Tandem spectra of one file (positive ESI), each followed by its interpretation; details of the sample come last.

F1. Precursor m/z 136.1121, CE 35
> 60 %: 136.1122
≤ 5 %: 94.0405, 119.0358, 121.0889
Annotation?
Ion formula probably C9H14N+. The spectrum may be mixed. It comes off at 3.3 min.

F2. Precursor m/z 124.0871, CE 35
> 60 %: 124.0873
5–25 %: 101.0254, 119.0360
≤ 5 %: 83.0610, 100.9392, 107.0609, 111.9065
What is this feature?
Precursor loses NH3 to 107.0609. Small ions: 107.0609 C6H7N2+, 83.0610 C4H7N2+. It comes off at 3.3 min.

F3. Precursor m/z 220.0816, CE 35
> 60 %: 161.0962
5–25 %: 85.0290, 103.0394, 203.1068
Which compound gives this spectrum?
Small ions: 103.0394 C4H7O3+, 85.0290 C4H5O2+. It comes off at 3.3 min.

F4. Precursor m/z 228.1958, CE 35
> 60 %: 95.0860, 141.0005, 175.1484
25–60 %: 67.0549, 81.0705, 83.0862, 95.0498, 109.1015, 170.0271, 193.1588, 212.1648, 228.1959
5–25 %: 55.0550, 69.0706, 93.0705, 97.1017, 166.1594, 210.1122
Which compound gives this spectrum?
Likely formula C13H25NO2 ([M+H]+, ion C13H26NO2+). (p = 0.73). It comes off at 3.4 min.
Possible structures for C13H25NO2 [M+H]+ (probability): 13-aminotridec-8-enoic acid, NCCCCC=CCCCCCCC(=O)O: 33% | none of these: 67%
Peak assignments: 228.1959 = precursor | 212.1648 = C12H22NO2+ | 193.1588 = C13H21O+ | 175.1484 = C13H19+ | 166.1594 = C11H20N+ | 109.1015 = C8H13+ | 97.1017 = C7H13+ | 95.0860 = C7H11+ | 95.0498 = C6H7O+ | 93.0705 = C7H9+ | 83.0862 = C6H11+ | 81.0705 = C6H9+ | 69.0706 = C5H9+ | 67.0549 = C5H7+ | 55.0550 = C4H7+

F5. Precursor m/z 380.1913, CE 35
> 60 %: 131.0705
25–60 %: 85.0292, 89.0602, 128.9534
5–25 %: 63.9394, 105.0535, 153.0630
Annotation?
Small ions: 131.0705 C6H11O3+, 89.0602 C4H9O2+. Possible markers: 89.0602 (polyethylene glycol unit). It comes off at 3.1 min.

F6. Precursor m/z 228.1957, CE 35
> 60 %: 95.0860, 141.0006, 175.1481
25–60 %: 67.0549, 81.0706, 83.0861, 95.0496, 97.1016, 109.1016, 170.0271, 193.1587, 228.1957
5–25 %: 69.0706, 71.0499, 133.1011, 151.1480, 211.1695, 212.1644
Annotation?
Likely formula C13H25NO2 ([M+H]+, ion C13H26NO2+). (p = 0.73). It comes off at 3.0 min.
Possible structures for C13H25NO2 [M+H]+ (probability): 13-aminotridec-8-enoic acid, NCCCCC=CCCCCCCC(=O)O: 33% | none of these: 67%
Peak assignments: 228.1957 = precursor | 212.1644 = C12H22NO2+ | 211.1695 = C13H23O2+ | 193.1587 = C13H21O+ | 175.1481 = C13H19+ | 151.1480 = C11H19+ | 133.1011 = C10H13+ | 109.1016 = C8H13+ | 97.1016 = C7H13+ | 95.0860 = C7H11+ | 95.0496 = C6H7O+ | 83.0861 = C6H11+ | 81.0706 = C6H9+ | 71.0499 = C4H7O+ | 69.0706 = C5H9+ | 67.0549 = C5H7+

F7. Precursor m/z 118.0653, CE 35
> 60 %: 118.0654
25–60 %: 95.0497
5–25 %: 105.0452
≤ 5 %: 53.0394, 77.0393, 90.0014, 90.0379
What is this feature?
Ion formula probably C8H8N+. It comes off at 3.0 min.

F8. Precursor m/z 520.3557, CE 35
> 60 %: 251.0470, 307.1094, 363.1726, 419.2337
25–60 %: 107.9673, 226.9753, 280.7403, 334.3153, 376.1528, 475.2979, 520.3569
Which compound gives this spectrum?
Ion formula probably C30H51NO4P+. This scan alone may not settle the call. It comes off at 3.4 min.

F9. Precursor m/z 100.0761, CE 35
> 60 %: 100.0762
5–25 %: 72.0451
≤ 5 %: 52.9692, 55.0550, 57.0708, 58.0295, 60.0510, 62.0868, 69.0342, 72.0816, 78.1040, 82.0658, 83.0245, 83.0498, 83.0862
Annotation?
Likely formula C5H9NO ([M+H]+, ion C5H10NO+). (p = 0.87). It comes off at 3.1 min.
Possible structures for C5H9NO [M+H]+ (probability): Butyl isocyanate, CCCCN=C=O: 16% | 4-ethylazetidin-2-one, CCC1CC(=O)N1: 7% | none of these: 77%
Peak assignments: 100.0762 = precursor | 83.0498 = C5H7O+ | 82.0658 = C5H8N+ | 72.0816 = C4H10N+ | 72.0451 = C3H6NO+ | 69.0342 = C4H5O+ | 58.0295 = C2H4NO+ | 57.0708 = C4H9+ | 55.0550 = C4H7+

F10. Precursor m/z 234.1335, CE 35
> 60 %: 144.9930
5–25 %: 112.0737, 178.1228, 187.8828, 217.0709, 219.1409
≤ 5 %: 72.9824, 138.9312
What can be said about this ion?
Ion formula probably C10H20NO5+. This ion alone may not settle the call. It comes off at 3.0 min.

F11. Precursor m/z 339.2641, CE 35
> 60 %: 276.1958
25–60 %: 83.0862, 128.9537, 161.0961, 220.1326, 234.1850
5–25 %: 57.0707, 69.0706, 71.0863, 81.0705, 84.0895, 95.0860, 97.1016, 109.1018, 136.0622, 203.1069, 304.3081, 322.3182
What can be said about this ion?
Small ions: 136.0622 C5H6N5+, 109.1018 C8H13+, 97.1016 C7H13+, 95.0860 C7H11+, 83.0862 C6H11+, 81.0705 C6H9+. It comes off at 3.2 min.

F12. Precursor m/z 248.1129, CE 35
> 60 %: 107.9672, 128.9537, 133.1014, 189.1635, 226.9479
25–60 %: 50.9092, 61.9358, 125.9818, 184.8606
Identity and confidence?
Ion formula probably C10H18NO6+. Some main peaks are unassigned, so the spectrum may be mixed. It comes off at 3.3 min.

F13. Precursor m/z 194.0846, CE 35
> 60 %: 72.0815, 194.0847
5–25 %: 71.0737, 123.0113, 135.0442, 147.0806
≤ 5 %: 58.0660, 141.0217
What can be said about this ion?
Ion formula probably C7H16NO3S+. (p = 0.77). It comes off at 3.3 min.
Peak assignments: 194.0847 = precursor | 123.0113 = C3H7O3S+ | 72.0815 = C4H10N+ | 58.0660 = C3H8N+

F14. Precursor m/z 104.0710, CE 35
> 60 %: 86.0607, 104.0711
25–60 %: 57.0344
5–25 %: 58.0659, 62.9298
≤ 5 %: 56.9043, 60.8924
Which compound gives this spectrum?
Likely 3-aminoisobutanoic acid, CC(CN)C(=O)O (C4H9NO2, [M+H]+). (p = 0.79). It comes off at 3.0 min.
Possible structures for C4H9NO2 [M+H]+ (probability): 3-aminoisobutanoic acid, CC(CN)C(=O)O: 79% | none of these: 21%
Peak assignments: 104.0711 = precursor | 86.0607 = C4H8NO+ | 58.0659 = C3H8N+ | 57.0344 = C3H5O+

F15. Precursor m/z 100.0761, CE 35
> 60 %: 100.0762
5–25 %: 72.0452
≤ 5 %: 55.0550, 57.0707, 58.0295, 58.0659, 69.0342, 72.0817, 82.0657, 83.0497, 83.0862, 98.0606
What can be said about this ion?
Likely formula C5H9NO ([M+H]+, ion C5H10NO+). (p = 0.88). It comes off at 3.3 min.
Possible structures for C5H9NO [M+H]+ (probability): Butyl isocyanate, CCCCN=C=O: 17% | 4-ethylazetidin-2-one, CCC1CC(=O)N1: 7% | none of these: 76%
Peak assignments: 100.0762 = precursor | 83.0497 = C5H7O+ | 82.0657 = C5H8N+ | 72.0817 = C4H10N+ | 72.0452 = C3H6NO+ | 69.0342 = C4H5O+ | 58.0659 = C3H8N+ | 58.0295 = C2H4NO+ | 57.0707 = C4H9+ | 55.0550 = C4H7+

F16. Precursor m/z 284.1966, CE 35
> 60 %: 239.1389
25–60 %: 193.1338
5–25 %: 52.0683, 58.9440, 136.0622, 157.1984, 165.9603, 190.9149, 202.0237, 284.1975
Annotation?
Ion formula probably C14H26N3O3+. This scan alone may not settle the call. (p = 0.80). It comes off at 3.0 min.
Peak assignments: 284.1975 = precursor | 239.1389 = C12H19N2O3+ | 193.1338 = C11H17N2O+

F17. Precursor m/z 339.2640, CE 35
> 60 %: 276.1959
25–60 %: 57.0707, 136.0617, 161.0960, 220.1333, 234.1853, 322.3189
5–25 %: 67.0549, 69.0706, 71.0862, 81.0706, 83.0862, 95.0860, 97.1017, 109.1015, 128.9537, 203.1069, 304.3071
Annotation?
Small ions: 109.1015 C8H13+, 97.1017 C7H13+, 95.0860 C7H11+, 83.0862 C6H11+, 81.0706 C6H9+, 71.0862 C5H11+. It comes off at 3.0 min.

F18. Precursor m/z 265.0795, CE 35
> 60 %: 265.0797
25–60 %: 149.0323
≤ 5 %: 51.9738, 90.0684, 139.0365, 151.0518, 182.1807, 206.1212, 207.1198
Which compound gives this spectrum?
[M+Na]+ of C10H14N2O5; best candidate, uncertain: Thymidine, Cc1cn(C2CC(O)C(CO)O2)c(=O)[nH]c1=O. (p = 0.56). It comes off at 3.3 min.
Possible structures for C10H14N2O5 [M+Na]+ (probability): Thymidine, Cc1cn(C2CC(O)C(CO)O2)c(=O)[nH]c1=O: 56% | none of these: 44%
Peak assignments: 265.0797 = precursor | 149.0323 = C5H6N2NaO2+ | 139.0365 = C5H8NaO3+

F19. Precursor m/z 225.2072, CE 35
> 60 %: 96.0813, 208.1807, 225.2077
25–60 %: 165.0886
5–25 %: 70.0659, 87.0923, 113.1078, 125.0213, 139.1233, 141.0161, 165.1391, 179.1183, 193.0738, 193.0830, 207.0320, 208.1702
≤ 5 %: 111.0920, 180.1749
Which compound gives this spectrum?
Likely formula C12H24N4 ([M+H]+, ion C12H25N4+). (p = 0.88). It comes off at 3.0 min.
Possible structures for C12H24N4 [M+H]+ (probability): CC1CC2NC(C)NC3NC(C)CC(N1)C23: 13% | 5,12-dimethyl-1,4,8,11-tetrazacyclotetradeca-4,11-diene, CC1=NCCNCCC(C)=NCCNCC1: 10% | CC1CC2NC(C)CC3NC(C)CC(N1)N32: 4% | none of these: 73%
Peak assignments: 225.2077 = precursor | 208.1807 = C12H22N3+ | 165.1391 = C10H17N2+ | 139.1233 = C8H15N2+ | 113.1078 = C6H13N2+ | 111.0920 = C6H11N2+ | 96.0813 = C6H10N+ | 87.0923 = C4H11N2+ | 70.0659 = C4H8N+

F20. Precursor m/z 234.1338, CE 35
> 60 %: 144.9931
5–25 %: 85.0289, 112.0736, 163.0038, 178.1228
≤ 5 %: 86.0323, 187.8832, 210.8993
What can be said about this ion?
Ion formula probably C10H20NO5+. This ion alone may not settle the call. It comes off at 3.3 min.

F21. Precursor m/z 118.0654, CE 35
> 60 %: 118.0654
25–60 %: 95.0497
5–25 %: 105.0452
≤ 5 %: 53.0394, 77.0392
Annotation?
Ion formula probably C8H8N+. It comes off at 3.4 min.

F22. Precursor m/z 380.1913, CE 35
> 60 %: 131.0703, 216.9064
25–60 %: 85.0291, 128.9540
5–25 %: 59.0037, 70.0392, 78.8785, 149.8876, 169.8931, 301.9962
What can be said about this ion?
Small ions: 131.0703 C6H11O3+, 85.0291 C4H5O2+. It comes off at 3.3 min.

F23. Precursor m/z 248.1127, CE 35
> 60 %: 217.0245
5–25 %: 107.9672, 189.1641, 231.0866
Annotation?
Ion formula C10H18NO6+; adduct and structure open. This scan alone may not settle the call. Some main peaks are unassigned, so the spectrum may be mixed. It comes off at 3.1 min.

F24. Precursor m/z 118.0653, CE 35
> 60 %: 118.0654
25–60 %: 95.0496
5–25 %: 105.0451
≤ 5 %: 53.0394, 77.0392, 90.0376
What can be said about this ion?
Ion formula probably C8H8N+. It comes off at 3.2 min.

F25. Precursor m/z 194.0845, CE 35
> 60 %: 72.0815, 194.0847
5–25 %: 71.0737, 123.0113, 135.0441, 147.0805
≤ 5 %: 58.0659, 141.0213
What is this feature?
Ion formula probably C7H16NO3S+. (p = 0.77). It comes off at 3.1 min.
Peak assignments: 194.0847 = precursor | 123.0113 = C3H7O3S+ | 72.0815 = C4H10N+ | 58.0659 = C3H8N+

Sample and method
Instrument: Q Exactive
Preparation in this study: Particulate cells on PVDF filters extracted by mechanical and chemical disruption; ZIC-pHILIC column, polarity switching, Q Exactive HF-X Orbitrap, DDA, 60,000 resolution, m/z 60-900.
Material: standard mix of compounds in water
Run type: standard
Method: HILIC positive mode DDA
Sample: chromatography: HILIC; SeQuant ZIC- pHILIC (150 x 2.1mm,5um); sample source: Standards
Data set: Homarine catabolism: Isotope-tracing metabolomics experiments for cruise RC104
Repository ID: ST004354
